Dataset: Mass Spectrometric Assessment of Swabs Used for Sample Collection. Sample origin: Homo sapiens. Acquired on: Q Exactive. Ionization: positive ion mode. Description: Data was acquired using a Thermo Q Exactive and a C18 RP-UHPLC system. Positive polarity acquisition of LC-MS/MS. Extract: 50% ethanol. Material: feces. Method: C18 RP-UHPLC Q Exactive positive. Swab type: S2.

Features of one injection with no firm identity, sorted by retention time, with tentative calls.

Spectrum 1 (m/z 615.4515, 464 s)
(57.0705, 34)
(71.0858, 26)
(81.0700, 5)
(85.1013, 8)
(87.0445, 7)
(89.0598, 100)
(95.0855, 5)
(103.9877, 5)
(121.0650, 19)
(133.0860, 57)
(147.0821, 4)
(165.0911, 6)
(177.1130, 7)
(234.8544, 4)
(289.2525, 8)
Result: By mass alone: 133.0860 C6H13O3+, 121.0650 C8H9O+, 89.0598 C4H9O2+, 87.0445 C4H7O2+, 85.1013 C6H13+, 71.0858 C5H11+, 57.0705 C4H9+.

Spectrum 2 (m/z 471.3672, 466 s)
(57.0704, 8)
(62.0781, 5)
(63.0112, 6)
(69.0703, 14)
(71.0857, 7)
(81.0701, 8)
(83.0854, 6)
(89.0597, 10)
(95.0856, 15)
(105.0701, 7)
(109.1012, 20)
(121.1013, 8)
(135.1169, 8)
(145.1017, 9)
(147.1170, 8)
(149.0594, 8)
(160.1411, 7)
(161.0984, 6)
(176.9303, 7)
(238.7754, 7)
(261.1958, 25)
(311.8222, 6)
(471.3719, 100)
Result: By mass alone: 147.1170 C11H15+, 145.1017 C11H13+, 135.1169 C10H15+, 121.1013 C9H13+, 109.1012 C8H13+, 105.0701 C8H9+, 95.0856 C7H11+, 89.0597 C4H9O2+, 83.0854 C6H11+, 81.0701 C6H9+, 71.0857 C5H11+, 69.0703 C5H9+, 57.0704 C4H9+.

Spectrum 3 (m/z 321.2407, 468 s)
(59.0496, 22) (C3H7O+)
(65.8876, 4)
(81.0700, 23) (C6H9+)
(87.0440, 6) (C4H7O2+)
(95.0856, 8) (C7H11+)
(109.1010, 8) (C8H13+)
(152.8968, 5)
(321.2408, 100) (C18H34NaO3+ (precursor))
Result: Tentative composition C18H34NaO3+. This scan alone may not settle the call. Confidence 0.65.

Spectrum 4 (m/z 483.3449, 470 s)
(57.0704, 48) (C4H9+)
(67.0547, 5) (C5H7+)
(71.0859, 33) (C5H11+)
(85.1012, 29) (C6H13+)
(89.0598, 100)
(93.0699, 18) (C7H9+)
(97.8977, 4)
(121.0648, 64) (C8H9O+)
(133.0861, 44)
(147.0799, 6) (C10H11O+)
(165.0911, 39) (C10H13O2+)
(209.1171, 16) (C12H17O3+)
(289.2525, 6) (C20H33O+ (C9H15NaO3 lost))
(315.1808, 19)
(333.2805, 4) (C22H37O2+ (C7H11NaO2 lost))
(469.8932, 4)
(483.3456, 55) (C29H48NaO4+ (precursor))
Result: Tentative composition C29H48NaO4+. This spectrum alone may not be enough to confirm it. Confidence 0.61.

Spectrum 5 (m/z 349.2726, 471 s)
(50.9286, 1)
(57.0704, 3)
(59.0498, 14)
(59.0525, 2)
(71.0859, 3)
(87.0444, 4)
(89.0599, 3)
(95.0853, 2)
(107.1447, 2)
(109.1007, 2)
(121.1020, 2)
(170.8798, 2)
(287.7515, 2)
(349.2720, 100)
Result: By mass alone: 121.1020 C9H13+, 109.1007 C8H13+, 95.0853 C7H11+, 89.0599 C4H9O2+, 87.0444 C4H7O2+, 71.0859 C5H11+, 59.0498 C3H7O+, 57.0704 C4H9+. Ranked ion formulas (unconfirmed): C22H37O3+ (69% of fragment height).

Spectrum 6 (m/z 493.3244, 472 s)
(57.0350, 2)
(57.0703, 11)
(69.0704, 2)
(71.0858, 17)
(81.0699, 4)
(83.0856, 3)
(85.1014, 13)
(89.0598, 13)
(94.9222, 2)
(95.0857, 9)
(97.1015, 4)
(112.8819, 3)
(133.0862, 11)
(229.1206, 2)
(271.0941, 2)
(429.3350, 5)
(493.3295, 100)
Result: By mass alone: 133.0862 C6H13O3+, 97.1015 C7H13+, 95.0857 C7H11+, 89.0598 C4H9O2+, 85.1014 C6H13+, 83.0856 C6H11+, 81.0699 C6H9+, 71.0858 C5H11+, 69.0704 C5H9+, 57.0703 C4H9+. Ranked ion formulas (unconfirmed): C25H46N2NaO6+ (82% of fragment height).

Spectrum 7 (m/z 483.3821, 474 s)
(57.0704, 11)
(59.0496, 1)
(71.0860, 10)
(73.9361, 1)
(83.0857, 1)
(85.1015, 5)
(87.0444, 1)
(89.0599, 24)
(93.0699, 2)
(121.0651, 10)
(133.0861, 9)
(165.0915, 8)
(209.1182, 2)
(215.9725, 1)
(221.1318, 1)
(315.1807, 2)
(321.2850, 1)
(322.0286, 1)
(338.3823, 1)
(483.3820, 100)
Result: By mass alone: 165.0915 C10H13O2+, 133.0861 C6H13O3+, 121.0651 C8H9O+, 93.0699 C7H9+, 89.0599 C4H9O2+, 87.0444 C4H7O2+, 85.1015 C6H13+, 71.0860 C5H11+, 57.0704 C4H9+.

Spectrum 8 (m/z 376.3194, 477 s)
(57.0703, 9) (C4H9+)
(71.0859, 13) (C5H11+)
(81.0700, 3) (C6H9+)
(85.1015, 9) (C6H13+)
(89.0600, 23)
(107.0704, 2)
(121.0646, 3) (C8H9O+)
(121.1012, 3) (C9H13+)
(132.9734, 2)
(133.0863, 10)
(195.1233, 5)
(201.8910, 2)
(322.2637, 2)
(335.1670, 13)
(346.3393, 3)
(376.3198, 100) (C22H43NNaO2+ (precursor))
Result: Tentative composition C22H43NNaO2+. This ion alone may not settle the call. Confidence 0.83.

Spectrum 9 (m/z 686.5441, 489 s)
(57.0705, 35) (C4H9+)
(71.0860, 47) (C5H11+)
(73.0652, 12) (C4H9O+)
(85.1014, 34) (C6H13+)
(87.0442, 4)
(89.0599, 100) (C4H9O2+)
(97.1013, 3)
(117.0912, 9) (C6H13O2+)
(125.0003, 4)
(133.0862, 50) (C6H13O3+)
(177.1122, 11) (C8H17O4+)
(447.3531, 3)
Result: Tentatively CCCCCCCCCCCCCCCOCCOCCOCCOCCOCCOCCOCCOCCOCCOCCO or a related isomer (C35H72O11, [M+NH4]+). Confidence 0.52.
Candidates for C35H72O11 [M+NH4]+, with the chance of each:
- CCCCCCCCCCCCCCCOCCOCCOCCOCCOCCOCCOCCOCCOCCOCCO, p=0.40
- none of these, p=0.60

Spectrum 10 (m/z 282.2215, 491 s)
(55.0547, 2) (C4H7+)
(57.0705, 11) (C4H9+)
(67.0546, 4) (C5H7+)
(69.0703, 4) (C5H9+)
(70.9491, 1)
(71.0860, 8) (C5H11+)
(79.0545, 2) (C6H7+)
(81.0702, 9) (C6H9+)
(82.0734, 1)
(83.0859, 6) (C6H11+ (C14H17N lost))
(85.1012, 1) (C6H13+ (C14H15N lost))
(89.0597, 1)
(95.0858, 6) (C7H11+ (C13H17N lost))
(96.0889, 1)
(97.1015, 2) (C7H13+ (C13H15N lost))
(107.0857, 1) (C8H11+ (C12H17N lost))
(109.1014, 5) (C8H13+ (C12H15N lost))
(119.0856, 1) (C9H11+ (C11H17N lost))
(121.1007, 1) (C9H13+ (C11H15N lost))
(123.1164, 3) (C9H15+ (C11H13N lost))
(133.1013, 1) (C10H13+ (C10H15N lost))
(134.0965, 10) (C9H12N+ (C11H16 lost))
(137.0590, 1)
(141.1276, 2)
(208.8839, 5)
(211.1364, 2) (C15H17N+•)
(218.8703, 1)
(231.9004, 11)
(236.8785, 7)
(241.8844, 6)
(259.8948, 5)
(282.2220, 100) (C20H28N+ (precursor))
Result: Tentative composition C20H28N+. Confidence 0.75.

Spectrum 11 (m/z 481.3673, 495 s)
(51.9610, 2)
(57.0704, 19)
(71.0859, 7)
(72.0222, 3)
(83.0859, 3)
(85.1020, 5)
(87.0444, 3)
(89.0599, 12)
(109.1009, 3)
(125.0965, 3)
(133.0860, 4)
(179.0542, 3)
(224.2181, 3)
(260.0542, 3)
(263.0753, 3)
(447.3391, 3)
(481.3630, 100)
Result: By mass alone: 133.0860 C6H13O3+, 125.0965 C8H13O+, 109.1009 C8H13+, 89.0599 C4H9O2+, 87.0444 C4H7O2+, 85.1020 C6H13+, 83.0859 C6H11+, 71.0859 C5H11+, 57.0704 C4H9+.

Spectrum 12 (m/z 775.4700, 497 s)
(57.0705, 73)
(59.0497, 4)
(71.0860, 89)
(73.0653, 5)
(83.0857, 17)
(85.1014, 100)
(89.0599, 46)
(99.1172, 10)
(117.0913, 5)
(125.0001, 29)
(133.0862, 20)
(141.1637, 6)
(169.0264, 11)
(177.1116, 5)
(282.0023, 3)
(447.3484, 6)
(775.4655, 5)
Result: By mass alone: 141.1637 C10H21+, 133.0862 C6H13O3+, 117.0913 C6H13O2+, 99.1172 C7H15+, 89.0599 C4H9O2+, 85.1014 C6H13+, 83.0857 C6H11+, 71.0860 C5H11+, 57.0705 C4H9+.

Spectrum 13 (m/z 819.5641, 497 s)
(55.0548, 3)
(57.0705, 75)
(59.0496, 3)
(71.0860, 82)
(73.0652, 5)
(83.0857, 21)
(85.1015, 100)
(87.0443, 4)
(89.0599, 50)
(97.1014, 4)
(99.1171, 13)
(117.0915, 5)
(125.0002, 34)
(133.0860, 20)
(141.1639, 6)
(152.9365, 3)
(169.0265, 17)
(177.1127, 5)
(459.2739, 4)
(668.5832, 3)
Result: By mass alone: 141.1639 C10H21+, 133.0860 C6H13O3+, 117.0915 C6H13O2+, 99.1171 C7H15+, 89.0599 C4H9O2+, 85.1015 C6H13+, 83.0857 C6H11+, 71.0860 C5H11+, 57.0705 C4H9+.

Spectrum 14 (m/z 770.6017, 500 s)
(57.0704, 29) (C4H9+)
(59.0500, 5) (C3H7O+)
(63.9295, 4)
(65.0747, 5)
(71.0858, 33) (C5H11+)
(73.0653, 5) (C4H9O+)
(81.0697, 5) (C6H9+)
(85.1016, 27) (C6H13+)
(89.0599, 100) (C4H9O2+)
(93.0703, 7) (C7H9+)
(95.0856, 23) (C7H11+)
(97.0650, 5) (C6H9O+)
(113.0959, 7) (C7H13O+)
(121.1015, 8) (C9H13+)
(133.0860, 57) (C6H13O3+)
(139.1120, 32) (C9H15O+)
(157.1229, 9) (C9H17O2+)
(159.9411, 5)
(177.1127, 12) (C8H17O4+)
(216.7997, 6)
(371.9271, 6)
(500.0106, 5)
(611.2848, 7)
Result: Tentative composition C40H84NO12+. This spectrum alone may not be enough to confirm it. Confidence 0.65.
Candidates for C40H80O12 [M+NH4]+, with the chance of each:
- CCCCCCCCC=CCCCCCCCCOCCOCCOCCOCCOCCOCCOCCOCCOCCOCCOCCO (in silico), p=0.13
- none of these, p=0.87

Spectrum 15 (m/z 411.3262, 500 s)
(55.0548, 6) (C4H7+)
(57.0704, 10) (C4H9+)
(69.0703, 48) (C5H9+)
(71.0858, 5) (C5H11+)
(81.0700, 35) (C6H9+)
(83.0858, 18) (C6H11+)
(85.1013, 7) (C6H13+)
(93.0699, 7) (C7H9+)
(95.0857, 31) (C7H11+)
(97.1009, 8) (C7H13+)
(107.0858, 22) (C8H11+)
(109.1016, 23) (C8H13+)
(121.1015, 5) (C9H13+)
(123.1170, 8) (C9H15+)
(133.1017, 6) (C10H13+)
(135.1170, 18) (C10H15+)
(137.1327, 7) (C10H17+)
(145.1014, 5) (C11H13+)
(147.1172, 9) (C11H15+)
(149.0965, 100) (C10H13O+)
(159.1166, 5) (C12H15+)
(161.1332, 5) (C12H17+)
(173.0963, 57) (C12H13O+)
(175.1118, 26) (C12H15O+)
(189.1269, 7) (C13H17O+)
(191.1068, 61) (C12H15O2+)
(201.1275, 5) (C14H17O+)
(208.9777, 5)
(213.1275, 6) (C15H17O+ (C13H26O lost))
(215.1438, 8) (C15H19O+ (C13H24O lost))
(290.2903, 5)
(393.3137, 9)
(393.3576, 7)
Result: Tentatively CC(C)C(C)C=CC(C)C1CCC2C3=C(CCC21C)C1(C)CCC(O)CC1=CC3=O or a related isomer (C28H42O2, [M+H]+). Confidence 0.51.
Candidates, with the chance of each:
- CC(C)C(C)C=CC(C)C1CCC2C3=C(CCC21C)C1(C)CCC(O)CC1=CC3=O as [M+H]+, p=0.44
- Ergosterol peroxide, CC(C)C(C)C=CC(C)C1CCC2C1(C)CCC1C23C=CC2(CC(O)CCC12C)OO3 as [M+H-H2O]+, p=0.04
- none of these, p=0.52

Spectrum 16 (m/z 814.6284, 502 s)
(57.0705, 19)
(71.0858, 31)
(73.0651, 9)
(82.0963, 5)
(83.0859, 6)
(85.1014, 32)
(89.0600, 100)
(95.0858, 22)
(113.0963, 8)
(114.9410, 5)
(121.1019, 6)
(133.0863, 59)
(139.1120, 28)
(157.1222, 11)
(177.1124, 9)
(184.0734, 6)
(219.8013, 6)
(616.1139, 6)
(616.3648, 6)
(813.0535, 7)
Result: By mass alone: 157.1222 C9H17O2+, 139.1120 C9H15O+, 133.0863 C6H13O3+, 121.1019 C9H13+, 113.0963 C7H13O+, 95.0858 C7H11+, 89.0600 C4H9O2+, 85.1014 C6H13+, 83.0859 C6H11+, 73.0651 C4H9O+, 71.0858 C5H11+, 57.0705 C4H9+.
